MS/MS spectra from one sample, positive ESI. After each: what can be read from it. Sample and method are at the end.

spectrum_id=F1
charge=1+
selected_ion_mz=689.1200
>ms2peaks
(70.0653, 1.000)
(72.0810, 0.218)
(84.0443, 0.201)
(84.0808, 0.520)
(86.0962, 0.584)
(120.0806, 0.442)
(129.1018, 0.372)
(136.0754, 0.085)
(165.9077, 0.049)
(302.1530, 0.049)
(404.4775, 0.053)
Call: By mass alone: 136.0754 C8H10NO+, 129.1018 C6H13N2O+, 120.0806 C8H10N+, 86.0962 C5H12N+, 84.0808 C5H10N+, 84.0443 C4H6NO+, 72.0810 C4H10N+, 70.0653 C4H8N+. Possible markers: 120.0806 (phenylalanine immonium), 86.0962 (leucine or isoleucine immonium), 84.0808 (lysine or pipecolate immonium). No confident formula. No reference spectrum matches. It comes off at 3.8 min.

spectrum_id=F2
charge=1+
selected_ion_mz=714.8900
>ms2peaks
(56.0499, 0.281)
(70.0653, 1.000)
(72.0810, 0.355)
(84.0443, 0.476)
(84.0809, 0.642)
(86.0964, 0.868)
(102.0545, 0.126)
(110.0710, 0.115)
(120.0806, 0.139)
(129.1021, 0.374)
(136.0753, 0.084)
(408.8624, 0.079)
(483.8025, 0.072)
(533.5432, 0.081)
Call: By mass alone: 136.0753 C8H10NO+, 129.1021 C6H13N2O+, 120.0806 C8H10N+, 110.0710 C5H8N3+, 102.0545 C4H8NO2+, 86.0964 C5H12N+, 84.0809 C5H10N+, 84.0443 C4H6NO+, 72.0810 C4H10N+, 70.0653 C4H8N+, 56.0499 C3H6N+. Possible markers: 86.0964 (leucine or isoleucine immonium), 84.0809 (lysine or pipecolate immonium), 84.0443 (glutamate or glutamine fragment). No confident formula. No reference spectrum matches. It comes off at 4.4 min.

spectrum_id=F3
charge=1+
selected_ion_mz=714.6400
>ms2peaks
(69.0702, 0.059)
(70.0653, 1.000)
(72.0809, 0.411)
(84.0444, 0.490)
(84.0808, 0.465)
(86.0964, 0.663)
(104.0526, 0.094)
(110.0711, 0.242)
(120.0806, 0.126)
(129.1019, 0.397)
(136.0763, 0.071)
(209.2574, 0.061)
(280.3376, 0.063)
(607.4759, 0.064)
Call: By mass alone: 129.1019 C6H13N2O+, 120.0806 C8H10N+, 110.0711 C5H8N3+, 86.0964 C5H12N+, 84.0808 C5H10N+, 84.0444 C4H6NO+, 72.0809 C4H10N+, 70.0653 C4H8N+, 69.0702 C5H9+. Possible markers: 110.0711 (histidine immonium), 86.0964 (leucine or isoleucine immonium), 84.0808 (lysine or pipecolate immonium). No confident formula. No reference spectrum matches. It comes off at 4.4 min.

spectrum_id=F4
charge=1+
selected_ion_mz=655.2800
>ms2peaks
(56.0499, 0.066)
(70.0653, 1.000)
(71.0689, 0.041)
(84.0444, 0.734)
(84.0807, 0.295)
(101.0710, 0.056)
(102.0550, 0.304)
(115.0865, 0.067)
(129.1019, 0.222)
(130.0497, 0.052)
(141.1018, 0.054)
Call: By mass alone: 141.1018 C7H13N2O+, 130.0497 C5H8NO3+, 129.1019 C6H13N2O+, 115.0865 C5H11N2O+, 102.0550 C4H8NO2+, 101.0710 C4H9N2O+, 84.0807 C5H10N+, 84.0444 C4H6NO+, 70.0653 C4H8N+, 56.0499 C3H6N+. Possible markers: 84.0807 (lysine or pipecolate immonium), 84.0444 (glutamate or glutamine fragment), 70.0653 (proline immonium). No confident formula. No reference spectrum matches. It comes off at 3.0 min.

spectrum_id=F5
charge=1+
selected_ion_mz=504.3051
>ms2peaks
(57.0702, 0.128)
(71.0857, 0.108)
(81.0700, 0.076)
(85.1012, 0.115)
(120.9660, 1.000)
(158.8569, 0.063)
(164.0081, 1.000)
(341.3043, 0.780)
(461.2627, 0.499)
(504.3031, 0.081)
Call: The ion is C23H48NNaO7P+. Confidence 1.00. It comes off at 6.7 min.
Peak formulas, by exact mass: 57.0702: C4H9+; 71.0857: C5H11+; 81.0700: C6H9+; 85.1012: C6H13+; 164.0081: C2H8NNaO4P+; 341.3043: C21H41O3+; 461.2627: C21H43NaO7P+ (loss of C2H5N); 504.3031: C23H48NNaO7P+ precursor

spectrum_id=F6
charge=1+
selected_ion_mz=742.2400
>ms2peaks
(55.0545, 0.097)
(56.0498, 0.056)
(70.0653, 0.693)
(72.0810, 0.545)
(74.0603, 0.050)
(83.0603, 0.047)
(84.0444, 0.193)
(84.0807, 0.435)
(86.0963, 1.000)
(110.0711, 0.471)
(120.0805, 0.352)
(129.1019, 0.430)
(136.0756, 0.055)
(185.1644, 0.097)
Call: By mass alone: 136.0756 C8H10NO+, 129.1019 C6H13N2O+, 120.0805 C8H10N+, 110.0711 C5H8N3+, 86.0963 C5H12N+, 84.0807 C5H10N+, 84.0444 C4H6NO+, 74.0603 C3H8NO+, 72.0810 C4H10N+, 70.0653 C4H8N+, 56.0498 C3H6N+, 55.0545 C4H7+. Possible markers: 120.0805 (phenylalanine immonium), 110.0711 (histidine immonium), 86.0963 (leucine or isoleucine immonium). No confident formula. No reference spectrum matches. It comes off at 4.5 min.

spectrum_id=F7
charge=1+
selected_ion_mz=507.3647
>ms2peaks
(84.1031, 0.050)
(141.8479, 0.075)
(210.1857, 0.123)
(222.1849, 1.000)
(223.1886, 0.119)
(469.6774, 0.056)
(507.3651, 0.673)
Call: Ion formula probably C28H52NaO6+. This scan alone may not settle the call. Some main peaks are unassigned, so the spectrum may be mixed. It comes off at 8.8 min.

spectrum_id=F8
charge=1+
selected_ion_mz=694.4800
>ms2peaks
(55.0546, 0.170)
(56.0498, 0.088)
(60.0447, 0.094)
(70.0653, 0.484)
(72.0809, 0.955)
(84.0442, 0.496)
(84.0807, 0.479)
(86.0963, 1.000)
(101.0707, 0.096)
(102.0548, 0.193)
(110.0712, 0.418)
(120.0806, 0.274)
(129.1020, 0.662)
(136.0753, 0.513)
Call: By mass alone: 136.0753 C8H10NO+, 129.1020 C6H13N2O+, 120.0806 C8H10N+, 110.0712 C5H8N3+, 102.0548 C4H8NO2+, 101.0707 C4H9N2O+, 86.0963 C5H12N+, 84.0807 C5H10N+, 84.0442 C4H6NO+, 72.0809 C4H10N+, 70.0653 C4H8N+, 60.0447 C2H6NO+, 56.0498 C3H6N+, 55.0546 C4H7+. Possible markers: 136.0753 (tyrosine immonium), 120.0806 (phenylalanine immonium), 110.0712 (histidine immonium). No confident formula. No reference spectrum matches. It comes off at 3.9 min.

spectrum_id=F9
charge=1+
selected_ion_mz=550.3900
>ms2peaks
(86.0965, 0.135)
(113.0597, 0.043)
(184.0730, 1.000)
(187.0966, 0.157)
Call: By mass alone: 86.0965 C5H12N+. Ranked ion formulas (unconfirmed): C35H52NO4+ 0.10. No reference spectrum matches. It comes off at 6.9 min.

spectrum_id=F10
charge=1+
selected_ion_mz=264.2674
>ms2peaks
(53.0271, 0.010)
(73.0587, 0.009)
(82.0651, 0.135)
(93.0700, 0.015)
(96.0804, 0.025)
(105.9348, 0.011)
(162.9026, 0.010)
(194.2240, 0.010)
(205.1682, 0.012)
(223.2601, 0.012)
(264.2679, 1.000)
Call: The ion is C18H34N+. This scan alone may not settle the call. Confidence 0.92. It comes off at 11.1 min.
Peak formulas, by exact mass: 82.0651: C5H8N+; 93.0700: C7H9+; 96.0804: C6H10N+; 264.2679: C18H34N+ precursor

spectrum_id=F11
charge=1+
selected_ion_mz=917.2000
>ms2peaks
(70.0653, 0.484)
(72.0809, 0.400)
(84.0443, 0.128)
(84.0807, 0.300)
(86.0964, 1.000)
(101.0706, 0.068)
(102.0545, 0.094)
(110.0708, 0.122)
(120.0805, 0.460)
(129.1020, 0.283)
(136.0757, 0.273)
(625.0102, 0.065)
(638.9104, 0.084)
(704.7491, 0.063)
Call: By mass alone: 136.0757 C8H10NO+, 129.1020 C6H13N2O+, 120.0805 C8H10N+, 110.0708 C5H8N3+, 102.0545 C4H8NO2+, 101.0706 C4H9N2O+, 86.0964 C5H12N+, 84.0807 C5H10N+, 84.0443 C4H6NO+, 72.0809 C4H10N+, 70.0653 C4H8N+. Possible markers: 136.0757 (tyrosine immonium), 120.0805 (phenylalanine immonium), 86.0964 (leucine or isoleucine immonium). No confident formula. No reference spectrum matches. It comes off at 5.2 min.

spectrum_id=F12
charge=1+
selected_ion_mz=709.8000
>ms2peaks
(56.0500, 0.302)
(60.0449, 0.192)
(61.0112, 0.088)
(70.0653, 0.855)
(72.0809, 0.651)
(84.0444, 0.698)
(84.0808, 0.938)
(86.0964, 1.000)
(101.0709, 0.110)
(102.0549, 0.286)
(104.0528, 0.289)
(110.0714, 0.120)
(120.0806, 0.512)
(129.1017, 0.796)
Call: By mass alone: 129.1017 C6H13N2O+, 120.0806 C8H10N+, 110.0714 C5H8N3+, 102.0549 C4H8NO2+, 101.0709 C4H9N2O+, 86.0964 C5H12N+, 84.0808 C5H10N+, 84.0444 C4H6NO+, 72.0809 C4H10N+, 70.0653 C4H8N+, 60.0449 C2H6NO+. Possible markers: 120.0806 (phenylalanine immonium), 86.0964 (leucine or isoleucine immonium), 84.0808 (lysine or pipecolate immonium). No confident formula. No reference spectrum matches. It comes off at 3.8 min.

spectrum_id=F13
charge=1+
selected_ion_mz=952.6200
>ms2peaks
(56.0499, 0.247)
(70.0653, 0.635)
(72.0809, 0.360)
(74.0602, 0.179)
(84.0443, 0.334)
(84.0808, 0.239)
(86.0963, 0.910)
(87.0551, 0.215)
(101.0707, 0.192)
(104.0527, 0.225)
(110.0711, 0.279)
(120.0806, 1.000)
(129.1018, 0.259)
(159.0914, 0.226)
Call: By mass alone: 159.0914 C10H11N2+, 129.1018 C6H13N2O+, 120.0806 C8H10N+, 110.0711 C5H8N3+, 101.0707 C4H9N2O+, 87.0551 C3H7N2O+, 86.0963 C5H12N+, 84.0808 C5H10N+, 84.0443 C4H6NO+, 74.0602 C3H8NO+, 72.0809 C4H10N+, 70.0653 C4H8N+, 56.0499 C3H6N+. Possible markers: 159.0914 (tryptophan immonium), 120.0806 (phenylalanine immonium), 110.0711 (histidine immonium). No confident formula. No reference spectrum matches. It comes off at 4.5 min.

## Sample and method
Species: Mus musculus
Acquired on: Q Exactive
Preparation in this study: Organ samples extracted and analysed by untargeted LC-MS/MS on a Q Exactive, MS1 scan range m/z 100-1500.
Material: brain
Sex: female
Data set: ABX 3D Mouse Plates 22-28
Keywords: 3DMouse
